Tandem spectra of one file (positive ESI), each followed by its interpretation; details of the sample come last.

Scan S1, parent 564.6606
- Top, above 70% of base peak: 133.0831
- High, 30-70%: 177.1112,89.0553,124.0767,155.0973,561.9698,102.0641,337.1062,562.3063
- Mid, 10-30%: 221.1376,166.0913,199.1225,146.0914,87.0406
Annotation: By mass alone: 124.0767 C7H10NO+, 102.0641 C3H8N3O+. Observed at 189 s.

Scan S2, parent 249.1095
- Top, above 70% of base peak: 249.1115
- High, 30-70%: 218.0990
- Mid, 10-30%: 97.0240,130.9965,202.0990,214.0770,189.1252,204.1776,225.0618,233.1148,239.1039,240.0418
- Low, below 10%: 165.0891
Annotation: Best ion formula, uncertain: C14H17O4+. This scan alone may not settle the call. Observed at 189 s.

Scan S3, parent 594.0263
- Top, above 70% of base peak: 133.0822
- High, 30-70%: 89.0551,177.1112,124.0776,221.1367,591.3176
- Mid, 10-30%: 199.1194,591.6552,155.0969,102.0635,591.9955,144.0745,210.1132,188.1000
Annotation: By mass alone: 144.0745 C5H10N3O2+. Observed at 190 s.

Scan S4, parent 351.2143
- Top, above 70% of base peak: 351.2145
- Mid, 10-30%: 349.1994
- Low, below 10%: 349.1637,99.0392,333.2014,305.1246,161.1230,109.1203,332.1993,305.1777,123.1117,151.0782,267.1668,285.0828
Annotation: Best ion formula, uncertain: C20H31O5+. This scan alone may not settle the call. Observed at 192 s.

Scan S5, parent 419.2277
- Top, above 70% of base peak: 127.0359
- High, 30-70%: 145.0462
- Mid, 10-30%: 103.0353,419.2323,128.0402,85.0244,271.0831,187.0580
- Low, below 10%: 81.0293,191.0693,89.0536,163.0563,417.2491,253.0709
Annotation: Best ion formula, uncertain: C20H35O9+. This scan alone may not settle the call. Much of the strong signal is not assigned to this ion. Observed at 194 s.

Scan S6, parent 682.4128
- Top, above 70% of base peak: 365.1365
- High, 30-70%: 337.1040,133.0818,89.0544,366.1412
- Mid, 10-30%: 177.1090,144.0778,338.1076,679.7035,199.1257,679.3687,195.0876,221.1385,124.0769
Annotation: By mass alone: 124.0769 C7H10NO+. Observed at 194 s.

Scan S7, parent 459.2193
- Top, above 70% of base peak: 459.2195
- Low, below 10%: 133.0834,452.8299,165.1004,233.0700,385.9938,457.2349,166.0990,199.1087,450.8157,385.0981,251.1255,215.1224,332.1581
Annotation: Composition C20H36NaO10+; not identified further. This scan alone may not settle the call. Observed at 194 s.

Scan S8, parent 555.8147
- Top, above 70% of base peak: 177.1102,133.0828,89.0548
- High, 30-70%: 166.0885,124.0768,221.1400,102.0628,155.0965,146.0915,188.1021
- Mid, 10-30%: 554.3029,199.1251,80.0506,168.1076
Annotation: By mass alone: 124.0768 C7H10NO+, 80.0506 C5H6N+. Observed at 195 s.

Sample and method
Organism: Homo sapiens
Acquired on: maXis
Material: skin
Clinical group: healthy
Study: DrugMetabolism
MassIVE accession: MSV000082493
